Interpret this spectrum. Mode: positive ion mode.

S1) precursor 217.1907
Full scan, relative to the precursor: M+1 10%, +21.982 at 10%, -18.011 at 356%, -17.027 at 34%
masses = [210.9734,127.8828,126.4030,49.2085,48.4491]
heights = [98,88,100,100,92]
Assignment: Tentative composition C11H25N2O2+. This ion alone may not settle the call. Some main peaks are unassigned, so the spectrum may be mixed. Retention time: 0.1 min. Energy setting: 50.

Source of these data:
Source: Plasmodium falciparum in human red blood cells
Instrument: Thermo Orbitrap Exploris 240
Dose: 41 µM
Strain: PfD7-GFP
Material: red blood cells
Health: infected
Time: 8 h
Sample: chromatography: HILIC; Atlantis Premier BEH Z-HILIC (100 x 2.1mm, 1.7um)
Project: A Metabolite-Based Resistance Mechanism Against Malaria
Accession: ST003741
